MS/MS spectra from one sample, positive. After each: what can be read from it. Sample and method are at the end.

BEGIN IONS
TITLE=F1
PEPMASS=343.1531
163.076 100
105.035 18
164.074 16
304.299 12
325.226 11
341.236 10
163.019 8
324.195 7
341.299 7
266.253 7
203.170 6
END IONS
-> [M+H]+ of C20H22O5; best candidate, uncertain: Di(propylene glycol) dibenzoate, CC(COCC(C)OC(=O)c1ccccc1)OC(=O)c1ccccc1. This scan alone may not settle the call. Estimated probability 0.60. tR 495 s.
Structure candidates for C20H22O5 [M+H]+, most likely first: Di(propylene glycol) dibenzoate, CC(COCC(C)OC(=O)c1ccccc1)OC(=O)c1ccccc1: 0.60; 2-(2-benzoyloxypropoxy)propyl benzoate, CC(COC(=O)c1ccccc1)OCC(C)OC(=O)c1ccccc1: 0.04; other: 0.36
Peaks: 163.076: C10H11O2+

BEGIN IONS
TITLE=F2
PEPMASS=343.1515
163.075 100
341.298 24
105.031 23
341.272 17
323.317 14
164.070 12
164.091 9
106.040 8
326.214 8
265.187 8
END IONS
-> Likely Di(propylene glycol) dibenzoate, CC(COCC(C)OC(=O)c1ccccc1)OC(=O)c1ccccc1 (C20H22O5, [M+H]+). Estimated probability 0.76. tR 496 s.
Structure candidates for C20H22O5 [M+H]+, most likely first: Di(propylene glycol) dibenzoate, CC(COCC(C)OC(=O)c1ccccc1)OC(=O)c1ccccc1: 0.76; other: 0.24
Peaks: 163.075: C10H11O2+ (piece *CC(C)OC(=O)c1ccccc1)

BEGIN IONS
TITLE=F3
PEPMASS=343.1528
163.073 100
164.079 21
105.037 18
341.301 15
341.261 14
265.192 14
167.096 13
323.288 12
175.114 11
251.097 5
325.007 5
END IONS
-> The ion is C20H23O5+. This scan alone may not settle the call. Some main peaks are unassigned, so the spectrum may be mixed. tR 497 s.

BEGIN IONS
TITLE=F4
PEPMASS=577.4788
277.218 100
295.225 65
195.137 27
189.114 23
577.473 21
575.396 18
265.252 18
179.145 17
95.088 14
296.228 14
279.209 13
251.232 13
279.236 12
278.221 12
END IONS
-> Best ion formula, uncertain: C36H65O5+. Estimated probability 0.60. tR 504 s.
Peaks: 189.114: C9H17O4+; 195.137: C12H19O2+; 265.252: C18H33O+; 277.218: C18H29O2+; 279.209: C21H27+; 295.225: C18H31O3+

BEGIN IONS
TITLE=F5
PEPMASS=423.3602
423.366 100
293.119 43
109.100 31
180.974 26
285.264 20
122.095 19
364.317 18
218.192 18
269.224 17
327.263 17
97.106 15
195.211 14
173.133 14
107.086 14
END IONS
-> Best ion formula, uncertain: C30H47O+. This scan alone may not settle the call. Some main peaks are unassigned, so the spectrum may be mixed. tR 509 s.

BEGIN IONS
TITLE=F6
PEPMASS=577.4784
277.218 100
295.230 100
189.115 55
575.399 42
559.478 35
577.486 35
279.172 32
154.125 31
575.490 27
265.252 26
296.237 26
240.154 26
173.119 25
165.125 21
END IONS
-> Best ion formula, uncertain: C36H65O5+. tR 510 s.

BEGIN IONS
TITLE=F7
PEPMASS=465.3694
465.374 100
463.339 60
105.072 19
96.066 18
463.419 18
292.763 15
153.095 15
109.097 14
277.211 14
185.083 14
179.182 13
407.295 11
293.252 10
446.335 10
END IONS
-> The ion is C30H50NaO2+. This ion alone may not settle the call. Some main peaks are unassigned, so the spectrum may be mixed. tR 520 s.

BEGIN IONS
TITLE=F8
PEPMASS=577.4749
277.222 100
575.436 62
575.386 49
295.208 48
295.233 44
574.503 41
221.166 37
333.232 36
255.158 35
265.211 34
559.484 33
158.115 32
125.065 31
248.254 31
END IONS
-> Best ion formula, uncertain: C36H65O5+. This scan alone may not settle the call. Some main peaks are unassigned, so the spectrum may be mixed. tR 526 s.

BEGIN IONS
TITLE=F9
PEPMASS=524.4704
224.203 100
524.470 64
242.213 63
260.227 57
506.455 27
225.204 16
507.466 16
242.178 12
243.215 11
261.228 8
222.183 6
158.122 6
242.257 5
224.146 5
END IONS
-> Tentatively the lipid Cer 32:2;O3 (C32H61NO4, [M+H]+). Estimated probability 0.58. tR 527 s.
Peaks: 224.203: C14H26NO+; 242.213: C14H28NO2+; 506.455: C32H60NO3+; 524.470: precursor

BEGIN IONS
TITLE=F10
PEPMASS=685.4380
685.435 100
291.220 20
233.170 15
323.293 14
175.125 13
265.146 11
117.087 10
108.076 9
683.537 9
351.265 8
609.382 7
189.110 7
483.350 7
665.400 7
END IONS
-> Best ion formula, uncertain: C42H63NaO4P+. This ion alone may not settle the call. tR 531 s.

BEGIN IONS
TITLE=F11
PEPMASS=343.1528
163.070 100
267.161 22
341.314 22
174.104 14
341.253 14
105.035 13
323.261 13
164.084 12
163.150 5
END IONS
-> Likely Di(propylene glycol) dibenzoate, CC(COCC(C)OC(=O)c1ccccc1)OC(=O)c1ccccc1 (C20H22O5, [M+H]+). Some main peaks are unassigned, so the spectrum may be mixed. tR 532 s.

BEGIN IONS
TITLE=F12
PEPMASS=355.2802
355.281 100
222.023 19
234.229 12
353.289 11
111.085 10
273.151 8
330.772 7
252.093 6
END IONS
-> Best ion formula, uncertain: C21H39O4+. This scan alone may not settle the call. tR 533 s.

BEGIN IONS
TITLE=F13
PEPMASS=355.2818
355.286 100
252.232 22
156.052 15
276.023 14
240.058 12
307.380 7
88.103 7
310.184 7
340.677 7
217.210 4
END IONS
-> Best ion formula, uncertain: C21H39O4+. This scan alone may not settle the call. tR 534 s.

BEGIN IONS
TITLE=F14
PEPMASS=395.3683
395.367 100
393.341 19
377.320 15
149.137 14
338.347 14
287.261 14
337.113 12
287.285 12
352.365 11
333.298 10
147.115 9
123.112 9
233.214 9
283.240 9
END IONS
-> Best ion formula, uncertain: C29H47+. This scan alone may not settle the call. Some main peaks are unassigned, so the spectrum may be mixed. tR 547 s.

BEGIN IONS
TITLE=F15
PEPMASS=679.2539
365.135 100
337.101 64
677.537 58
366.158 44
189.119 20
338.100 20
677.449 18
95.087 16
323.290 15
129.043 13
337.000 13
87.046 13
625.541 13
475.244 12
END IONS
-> By mass alone: 95.087 C7H11+, 87.046 C4H7O2+. tR 552 s.

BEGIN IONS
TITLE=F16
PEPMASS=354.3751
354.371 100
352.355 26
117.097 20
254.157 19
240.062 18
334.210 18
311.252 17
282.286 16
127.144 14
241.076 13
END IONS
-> Best ion formula, uncertain: C23H48NO+. This scan alone may not settle the call. Some main peaks are unassigned, so the spectrum may be mixed. tR 554 s.

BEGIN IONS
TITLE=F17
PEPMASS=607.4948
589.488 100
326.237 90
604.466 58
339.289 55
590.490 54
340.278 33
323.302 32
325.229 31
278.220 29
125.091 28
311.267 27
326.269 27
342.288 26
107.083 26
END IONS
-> Best ion formula, uncertain: C37H67O6+. This scan alone may not settle the call. Some main peaks are unassigned, so the spectrum may be mixed. tR 555 s.

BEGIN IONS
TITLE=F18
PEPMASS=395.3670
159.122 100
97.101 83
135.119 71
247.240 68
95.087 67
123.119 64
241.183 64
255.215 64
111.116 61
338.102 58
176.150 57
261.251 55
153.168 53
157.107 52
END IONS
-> Best ion formula, uncertain: C29H47+. This scan alone may not settle the call. Some main peaks are unassigned, so the spectrum may be mixed. tR 556 s.

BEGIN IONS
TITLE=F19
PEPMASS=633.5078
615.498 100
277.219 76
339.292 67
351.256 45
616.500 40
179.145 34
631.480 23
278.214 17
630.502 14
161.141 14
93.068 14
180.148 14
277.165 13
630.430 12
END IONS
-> Best ion formula, uncertain: C39H69O6+. Estimated probability 0.74. tR 562 s.
Peaks: 277.165: C13H25O6+; 277.219: C18H29O2+; 339.292: C21H39O3+; 351.256: C21H35O4+; 615.498: C39H67O5+

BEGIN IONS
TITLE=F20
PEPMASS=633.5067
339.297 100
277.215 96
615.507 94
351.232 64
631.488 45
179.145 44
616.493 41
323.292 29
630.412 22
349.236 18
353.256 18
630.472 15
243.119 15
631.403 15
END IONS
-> Best ion formula, uncertain: C34H69N2O8+. This scan alone may not settle the call. Some main peaks are unassigned, so the spectrum may be mixed. tR 563 s.

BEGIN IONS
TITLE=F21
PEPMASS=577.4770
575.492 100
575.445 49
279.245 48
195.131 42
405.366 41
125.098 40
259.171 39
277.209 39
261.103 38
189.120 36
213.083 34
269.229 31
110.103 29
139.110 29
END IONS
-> Best ion formula, uncertain: C36H65O5+. This scan alone may not settle the call. Some main peaks are unassigned, so the spectrum may be mixed. tR 567 s.

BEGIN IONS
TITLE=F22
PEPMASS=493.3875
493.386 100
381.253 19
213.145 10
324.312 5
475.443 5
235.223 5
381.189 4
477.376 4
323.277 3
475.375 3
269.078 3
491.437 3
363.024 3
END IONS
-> Best ion formula, uncertain: C28H54NaO5+. This scan alone may not settle the call. tR 569 s.

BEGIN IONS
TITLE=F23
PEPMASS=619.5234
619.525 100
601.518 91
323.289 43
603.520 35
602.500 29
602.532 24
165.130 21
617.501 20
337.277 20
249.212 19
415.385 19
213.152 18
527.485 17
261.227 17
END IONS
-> Best ion formula, uncertain: C39H71O5+. This scan alone may not settle the call. Some main peaks are unassigned, so the spectrum may be mixed. tR 570 s.

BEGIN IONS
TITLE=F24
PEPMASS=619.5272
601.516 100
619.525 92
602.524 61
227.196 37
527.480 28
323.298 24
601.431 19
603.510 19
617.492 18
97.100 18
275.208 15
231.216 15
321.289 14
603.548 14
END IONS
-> Best ion formula, uncertain: C39H71O5+. tR 573 s.

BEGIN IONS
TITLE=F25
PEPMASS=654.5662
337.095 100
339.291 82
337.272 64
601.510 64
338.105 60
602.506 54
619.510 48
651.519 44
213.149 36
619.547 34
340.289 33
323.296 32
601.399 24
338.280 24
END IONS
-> Best ion formula, uncertain: C39H76NO6+. tR 575 s.

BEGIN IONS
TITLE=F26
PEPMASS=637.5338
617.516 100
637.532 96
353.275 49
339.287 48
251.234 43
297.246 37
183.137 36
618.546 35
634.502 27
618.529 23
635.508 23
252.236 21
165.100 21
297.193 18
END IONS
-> Best ion formula, uncertain: C39H71O6+. The selected precursor is its M+2 isotope peak. tR 576 s.

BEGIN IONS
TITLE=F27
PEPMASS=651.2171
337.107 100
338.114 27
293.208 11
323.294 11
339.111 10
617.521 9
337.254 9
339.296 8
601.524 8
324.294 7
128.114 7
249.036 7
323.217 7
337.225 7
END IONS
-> The ion is C36H36NaO10+. This scan alone may not settle the call. Estimated probability 0.94. tR 576 s.
Peaks: 339.111: C16H19O8+

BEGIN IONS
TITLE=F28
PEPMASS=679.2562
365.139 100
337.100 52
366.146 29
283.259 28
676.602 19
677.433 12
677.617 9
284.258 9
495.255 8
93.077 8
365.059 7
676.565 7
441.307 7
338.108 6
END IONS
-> No confident match or formula. tR 585 s.

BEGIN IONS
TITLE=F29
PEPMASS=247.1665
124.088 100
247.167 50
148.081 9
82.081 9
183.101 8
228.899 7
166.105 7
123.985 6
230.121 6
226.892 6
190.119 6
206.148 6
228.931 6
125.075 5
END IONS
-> The ion is C12H19N6+. This scan alone may not settle the call. Estimated probability 0.97. tR 599 s.
Peaks: 124.088: C6H10N3+; 247.167: precursor

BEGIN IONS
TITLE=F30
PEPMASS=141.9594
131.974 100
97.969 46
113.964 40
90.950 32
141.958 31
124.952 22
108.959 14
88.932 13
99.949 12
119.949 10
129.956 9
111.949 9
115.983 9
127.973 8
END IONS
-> Reads as inorganic or metal-containing ion. Estimated probability 0.80. tR 600 s.

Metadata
Organism: Homo sapiens
Instrument: maXis
Treatment: decomposition of donor body outdoors
Method: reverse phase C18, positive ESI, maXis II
Extract: 80% methanol
Clinical group: deceased
Material: skin swab
Data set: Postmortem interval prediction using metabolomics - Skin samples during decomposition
